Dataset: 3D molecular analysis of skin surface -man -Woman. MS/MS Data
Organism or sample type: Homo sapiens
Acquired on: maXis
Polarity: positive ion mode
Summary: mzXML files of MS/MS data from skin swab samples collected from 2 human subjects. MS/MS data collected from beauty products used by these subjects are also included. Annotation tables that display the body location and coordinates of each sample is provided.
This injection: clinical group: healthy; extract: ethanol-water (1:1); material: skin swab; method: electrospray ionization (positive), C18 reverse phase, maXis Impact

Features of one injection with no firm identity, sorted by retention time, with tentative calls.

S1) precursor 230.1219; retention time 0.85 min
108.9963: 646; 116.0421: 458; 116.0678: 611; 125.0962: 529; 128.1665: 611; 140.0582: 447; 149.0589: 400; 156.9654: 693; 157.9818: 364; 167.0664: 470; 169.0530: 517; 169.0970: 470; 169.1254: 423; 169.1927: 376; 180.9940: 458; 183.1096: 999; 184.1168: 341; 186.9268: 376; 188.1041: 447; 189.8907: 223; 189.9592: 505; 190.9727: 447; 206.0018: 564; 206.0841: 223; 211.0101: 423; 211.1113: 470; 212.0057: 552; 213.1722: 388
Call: Tentative composition C10H17N2O4+. The selected precursor is its M+1 isotope peak.

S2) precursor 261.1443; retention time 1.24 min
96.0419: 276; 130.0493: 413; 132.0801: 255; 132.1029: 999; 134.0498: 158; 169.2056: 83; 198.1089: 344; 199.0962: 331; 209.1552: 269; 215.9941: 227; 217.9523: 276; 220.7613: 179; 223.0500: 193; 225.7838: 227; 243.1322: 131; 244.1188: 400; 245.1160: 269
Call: [M+H]+ of C11H20N2O5; a weak lead is gamma-Glutamylleucine, CC(C)CC(NC(=O)CCC(N)C(=O)O)C(=O)O or something close to it.
Ranked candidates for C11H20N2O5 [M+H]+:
2-[[(4S)-4-amino-4-carboxybutanoyl]amino]hexanoic acid, CCCCC(NC(=O)CCC(N)C(=O)O)C(=O)O (24%)
gamma-Glu-Ile, CCC(C)C(NC(=O)CCC(N)C(=O)O)C(=O)O (9%)
gamma-Glutamylleucine, CC(C)CC(NC(=O)CCC(N)C(=O)O)C(=O)O (8%)
something else (59%)
Peaks:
244.1188 C11H18NO5+ (loss of NH3)
243.1322 C11H19N2O4+ (loss of H2O)
199.0962 C10H15O4+ (loss of CH6N2O)
132.1029 C6H14NO2+ (loss of C5H7NO3)
132.0801 C9H10N+ (loss of C2H11NO5)
130.0493 C5H8NO3+ (loss of C6H13NO2)

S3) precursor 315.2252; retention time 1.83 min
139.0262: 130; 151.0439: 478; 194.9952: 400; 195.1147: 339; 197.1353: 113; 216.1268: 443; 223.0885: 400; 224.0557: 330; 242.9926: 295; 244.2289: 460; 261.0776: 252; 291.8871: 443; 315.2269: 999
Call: Tentative composition C14H32N2NaO4+. This ion alone may not settle the call. Some main peaks are unassigned, so the spectrum may be mixed.
